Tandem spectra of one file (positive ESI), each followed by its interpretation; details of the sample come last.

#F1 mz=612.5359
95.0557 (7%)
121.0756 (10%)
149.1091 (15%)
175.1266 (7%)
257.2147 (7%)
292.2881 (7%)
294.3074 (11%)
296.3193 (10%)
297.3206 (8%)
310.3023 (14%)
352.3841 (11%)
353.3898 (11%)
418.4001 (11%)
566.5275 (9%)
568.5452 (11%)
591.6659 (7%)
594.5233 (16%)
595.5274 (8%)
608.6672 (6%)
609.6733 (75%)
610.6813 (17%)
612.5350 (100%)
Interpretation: Losses from the precursor: H2O to 594.5233, CO2 to 568.5452. Fragments with one fitting formula: 121.0756 C7H9N2+. Retention 9.0 min.

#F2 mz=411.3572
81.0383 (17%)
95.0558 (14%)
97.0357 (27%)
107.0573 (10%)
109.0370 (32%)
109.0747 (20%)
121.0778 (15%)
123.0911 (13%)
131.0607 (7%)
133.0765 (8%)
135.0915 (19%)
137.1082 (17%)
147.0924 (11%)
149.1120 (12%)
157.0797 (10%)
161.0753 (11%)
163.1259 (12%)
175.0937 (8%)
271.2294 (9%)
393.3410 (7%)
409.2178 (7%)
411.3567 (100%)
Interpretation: Fragments with one fitting formula: 135.0915 C8H11N2+, 131.0607 C8H7N2+. Retention 8.0 min.

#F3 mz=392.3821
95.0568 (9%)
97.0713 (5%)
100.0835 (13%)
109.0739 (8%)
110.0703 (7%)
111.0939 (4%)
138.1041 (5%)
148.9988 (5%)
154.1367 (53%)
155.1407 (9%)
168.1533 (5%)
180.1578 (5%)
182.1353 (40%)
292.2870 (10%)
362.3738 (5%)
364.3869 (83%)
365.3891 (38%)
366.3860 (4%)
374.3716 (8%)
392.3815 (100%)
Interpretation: Losses from the precursor: H2O to 374.3716, CO to 364.3869. Retention 8.3 min.

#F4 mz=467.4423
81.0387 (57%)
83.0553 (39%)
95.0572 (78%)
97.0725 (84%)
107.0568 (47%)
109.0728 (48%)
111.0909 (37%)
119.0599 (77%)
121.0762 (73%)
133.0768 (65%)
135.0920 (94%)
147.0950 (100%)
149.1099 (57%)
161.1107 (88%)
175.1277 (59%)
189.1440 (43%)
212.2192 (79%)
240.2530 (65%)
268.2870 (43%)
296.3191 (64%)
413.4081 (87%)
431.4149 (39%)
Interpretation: Fragments with one fitting formula: 135.0920 C8H11N2+, 121.0762 C7H9N2+. Retention 7.6 min.

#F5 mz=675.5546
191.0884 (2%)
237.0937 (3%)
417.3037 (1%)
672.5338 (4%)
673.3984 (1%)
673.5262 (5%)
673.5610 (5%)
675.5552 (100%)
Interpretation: Reads as inorganic or metal-containing ion. This scan alone may not settle the call. Confidence 0.78. Retention 8.9 min.

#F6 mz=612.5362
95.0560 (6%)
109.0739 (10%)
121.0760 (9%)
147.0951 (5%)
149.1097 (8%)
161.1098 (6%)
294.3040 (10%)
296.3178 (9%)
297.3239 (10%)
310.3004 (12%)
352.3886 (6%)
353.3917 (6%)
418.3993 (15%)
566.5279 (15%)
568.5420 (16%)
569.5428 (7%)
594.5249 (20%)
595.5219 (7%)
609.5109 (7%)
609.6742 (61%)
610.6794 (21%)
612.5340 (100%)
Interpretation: Losses from the precursor: H2O to 594.5249. Fragments with one fitting formula: 121.0760 C7H9N2+. Retention 9.0 min.

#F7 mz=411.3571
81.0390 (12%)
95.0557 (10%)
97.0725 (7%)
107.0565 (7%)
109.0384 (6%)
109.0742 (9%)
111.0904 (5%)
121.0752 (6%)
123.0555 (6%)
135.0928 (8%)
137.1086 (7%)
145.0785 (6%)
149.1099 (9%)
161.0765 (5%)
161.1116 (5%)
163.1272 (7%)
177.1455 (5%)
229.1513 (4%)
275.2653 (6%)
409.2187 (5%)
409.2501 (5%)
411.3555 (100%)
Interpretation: Fragments with one fitting formula: 123.0555 C6H7N2O+. Retention 7.9 min.

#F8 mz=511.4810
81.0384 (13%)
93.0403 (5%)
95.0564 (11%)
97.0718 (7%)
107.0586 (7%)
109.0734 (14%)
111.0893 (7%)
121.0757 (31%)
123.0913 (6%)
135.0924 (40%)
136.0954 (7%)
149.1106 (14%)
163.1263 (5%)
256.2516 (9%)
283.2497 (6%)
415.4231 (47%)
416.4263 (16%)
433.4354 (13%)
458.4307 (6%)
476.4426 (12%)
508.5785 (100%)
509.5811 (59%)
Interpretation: Losses from the precursor: H2O + NH3 to 476.4426. Fragments with one fitting formula: 123.0913 C7H11N2+, 121.0757 C7H9N2+. Retention 7.4 min.

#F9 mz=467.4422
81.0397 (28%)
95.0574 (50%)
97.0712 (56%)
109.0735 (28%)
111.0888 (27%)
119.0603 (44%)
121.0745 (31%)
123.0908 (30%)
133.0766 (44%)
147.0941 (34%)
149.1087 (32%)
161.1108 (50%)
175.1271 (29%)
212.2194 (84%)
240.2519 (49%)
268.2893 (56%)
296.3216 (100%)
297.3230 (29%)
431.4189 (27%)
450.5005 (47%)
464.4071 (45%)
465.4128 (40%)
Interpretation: Fragments with one fitting formula: 119.0603 C7H7N2+. Retention 7.7 min.

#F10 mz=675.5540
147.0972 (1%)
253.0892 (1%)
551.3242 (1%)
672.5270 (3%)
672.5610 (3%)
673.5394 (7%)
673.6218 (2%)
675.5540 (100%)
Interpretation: Reads as inorganic or metal-containing ion. This scan alone may not settle the call. Confidence 0.68. Retention 8.9 min.

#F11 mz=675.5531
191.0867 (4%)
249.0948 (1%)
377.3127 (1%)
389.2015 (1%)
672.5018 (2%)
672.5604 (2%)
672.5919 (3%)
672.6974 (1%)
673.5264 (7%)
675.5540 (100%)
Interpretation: Reads as inorganic or metal-containing ion. Confidence 0.65. Retention 8.8 min.

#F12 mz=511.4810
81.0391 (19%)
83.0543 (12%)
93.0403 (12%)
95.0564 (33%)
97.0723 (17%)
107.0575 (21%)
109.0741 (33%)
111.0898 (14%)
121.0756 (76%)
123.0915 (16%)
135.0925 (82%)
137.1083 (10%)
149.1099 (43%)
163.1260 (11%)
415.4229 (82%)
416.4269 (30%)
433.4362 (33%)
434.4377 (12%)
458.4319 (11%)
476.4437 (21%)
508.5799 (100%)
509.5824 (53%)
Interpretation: Losses from the precursor: H2O + NH3 to 476.4437. Fragments with one fitting formula: 123.0915 C7H11N2+, 121.0756 C7H9N2+. Retention 7.4 min.

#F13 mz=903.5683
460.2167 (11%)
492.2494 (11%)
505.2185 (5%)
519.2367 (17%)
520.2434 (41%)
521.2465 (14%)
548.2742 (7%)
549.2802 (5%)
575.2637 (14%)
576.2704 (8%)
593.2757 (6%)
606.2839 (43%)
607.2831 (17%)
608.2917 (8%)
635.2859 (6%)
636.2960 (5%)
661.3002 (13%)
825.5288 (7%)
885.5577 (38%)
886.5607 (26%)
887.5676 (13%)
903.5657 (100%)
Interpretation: Tentative composition C55H75N4O7+. This spectrum alone may not be enough to confirm it. Confidence 0.57. Retention 8.7 min.
Peak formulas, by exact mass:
  492.2494 = C28H34N3O5+
  519.2367 = C31H35O7+
  520.2434 = C29H34N3O6+
  548.2742 = C31H38N3O6+
  575.2637 = C35H35N4O4+
  576.2704 = C32H38N3O7+
  593.2757 = C35H37N4O5+
  606.2839 = C38H40NO6+
  635.2859 = C37H39N4O6+
  636.2960 = C39H42NO7+
  661.3002 = C39H41N4O6+
  886.5607 = C55H74N4O6+•
  903.5657 = C55H75N4O7+ (precursor)

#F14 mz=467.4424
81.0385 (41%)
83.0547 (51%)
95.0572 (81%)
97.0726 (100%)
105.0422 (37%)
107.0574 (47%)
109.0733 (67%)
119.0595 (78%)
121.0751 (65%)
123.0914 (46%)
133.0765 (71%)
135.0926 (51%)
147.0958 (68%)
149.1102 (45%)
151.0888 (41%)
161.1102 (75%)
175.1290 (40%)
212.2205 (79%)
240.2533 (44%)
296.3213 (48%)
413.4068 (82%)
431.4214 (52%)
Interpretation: Losses from the precursor: 2 H2O to 431.4214. Fragments with one fitting formula: 123.0914 C7H11N2+. Retention 7.6 min.

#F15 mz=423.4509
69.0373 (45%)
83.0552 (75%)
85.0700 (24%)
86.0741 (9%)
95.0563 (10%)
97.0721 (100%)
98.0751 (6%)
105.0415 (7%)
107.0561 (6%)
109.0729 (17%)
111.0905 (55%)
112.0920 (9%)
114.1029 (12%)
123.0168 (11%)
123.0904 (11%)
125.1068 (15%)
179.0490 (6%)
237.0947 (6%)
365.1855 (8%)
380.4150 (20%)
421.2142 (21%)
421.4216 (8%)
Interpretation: Fragments with one fitting formula: 125.1068 C7H13N2+, 114.1029 C5H12N3+. Retention 8.1 min.

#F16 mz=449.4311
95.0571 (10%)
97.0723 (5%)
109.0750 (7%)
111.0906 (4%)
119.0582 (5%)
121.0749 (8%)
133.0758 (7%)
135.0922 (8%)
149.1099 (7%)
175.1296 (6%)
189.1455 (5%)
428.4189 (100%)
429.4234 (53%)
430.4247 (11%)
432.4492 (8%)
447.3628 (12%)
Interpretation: Losses from the precursor: HF to 429.4234. Retention 7.6 min.

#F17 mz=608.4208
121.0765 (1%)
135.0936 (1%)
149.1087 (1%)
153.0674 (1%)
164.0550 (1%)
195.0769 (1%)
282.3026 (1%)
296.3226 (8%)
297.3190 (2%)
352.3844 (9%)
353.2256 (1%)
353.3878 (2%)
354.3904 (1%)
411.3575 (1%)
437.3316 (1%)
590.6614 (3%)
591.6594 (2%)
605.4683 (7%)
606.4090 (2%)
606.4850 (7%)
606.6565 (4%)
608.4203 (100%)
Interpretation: Tentative composition C36H60NNaO3P+. Another ion of the same compound would help confirm this. Retention 7.9 min.

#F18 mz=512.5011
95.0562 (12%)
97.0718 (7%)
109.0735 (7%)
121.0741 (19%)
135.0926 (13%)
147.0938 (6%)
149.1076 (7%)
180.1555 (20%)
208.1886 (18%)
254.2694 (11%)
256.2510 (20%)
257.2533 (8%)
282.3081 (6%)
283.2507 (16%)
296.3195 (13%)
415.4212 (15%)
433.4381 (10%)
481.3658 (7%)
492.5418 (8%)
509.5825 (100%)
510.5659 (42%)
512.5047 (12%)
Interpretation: Fragments with one fitting formula: 149.1076 C9H13N2+. Retention 7.6 min.

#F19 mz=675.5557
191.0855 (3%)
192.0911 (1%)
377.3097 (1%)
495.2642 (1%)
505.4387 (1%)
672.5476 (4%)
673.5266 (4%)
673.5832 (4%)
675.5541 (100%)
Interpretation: Reads as inorganic or metal-containing ion. This scan alone may not settle the call. Confidence 0.77. Retention 8.8 min.

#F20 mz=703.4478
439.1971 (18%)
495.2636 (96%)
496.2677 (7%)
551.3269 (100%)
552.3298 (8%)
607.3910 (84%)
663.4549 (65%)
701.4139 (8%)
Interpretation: Tentative composition C42H65NaO5P+. Confidence 0.87. Retention 8.4 min.
Peak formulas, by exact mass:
  495.2636 = C28H41NaO4P+
  607.3910 = C38H56O4P+
  663.4549 = C42H64O4P+

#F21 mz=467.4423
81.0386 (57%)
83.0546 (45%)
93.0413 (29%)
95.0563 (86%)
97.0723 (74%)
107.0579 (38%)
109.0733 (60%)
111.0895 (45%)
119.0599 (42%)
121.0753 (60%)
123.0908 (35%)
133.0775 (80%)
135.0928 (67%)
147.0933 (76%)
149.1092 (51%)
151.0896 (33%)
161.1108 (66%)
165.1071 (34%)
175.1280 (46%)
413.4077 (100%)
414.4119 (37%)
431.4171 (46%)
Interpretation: Fragments with one fitting formula: 119.0599 C7H7N2+. Retention 7.6 min.

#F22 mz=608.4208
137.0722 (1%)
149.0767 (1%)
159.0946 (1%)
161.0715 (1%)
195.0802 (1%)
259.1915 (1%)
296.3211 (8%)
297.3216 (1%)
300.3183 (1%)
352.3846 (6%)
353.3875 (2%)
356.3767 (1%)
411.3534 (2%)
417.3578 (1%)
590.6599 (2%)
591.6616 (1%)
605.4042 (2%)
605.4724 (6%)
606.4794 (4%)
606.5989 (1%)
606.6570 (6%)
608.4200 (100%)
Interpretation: Tentative composition C36H60NNaO3P+. Another ion of the same compound would help confirm this. Retention 8.0 min.

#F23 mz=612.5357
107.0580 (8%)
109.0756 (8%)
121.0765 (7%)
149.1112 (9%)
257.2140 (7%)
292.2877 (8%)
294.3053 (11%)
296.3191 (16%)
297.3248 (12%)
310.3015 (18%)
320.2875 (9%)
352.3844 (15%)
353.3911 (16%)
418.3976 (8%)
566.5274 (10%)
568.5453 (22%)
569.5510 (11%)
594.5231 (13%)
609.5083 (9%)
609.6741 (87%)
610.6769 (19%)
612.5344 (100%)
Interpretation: Losses from the precursor: H2O to 594.5231, CO2 to 568.5453. Fragments with one fitting formula: 109.0756 C6H9N2+. Retention 8.9 min.

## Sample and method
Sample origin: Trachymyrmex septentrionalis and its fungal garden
Instrument: impact HD
Study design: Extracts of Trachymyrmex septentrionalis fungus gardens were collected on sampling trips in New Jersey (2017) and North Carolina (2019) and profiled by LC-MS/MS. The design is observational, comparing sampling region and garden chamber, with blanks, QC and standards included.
Latitude and longitude as deposited: 39.92 N, 74.52 W
Material: fungus garden
Extract: dichloromethane:methanol 2:1
Title: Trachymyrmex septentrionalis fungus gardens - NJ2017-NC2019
Keywords: Trachymyrmex septentrionalis, Fungus garden, Fungus-growing ants
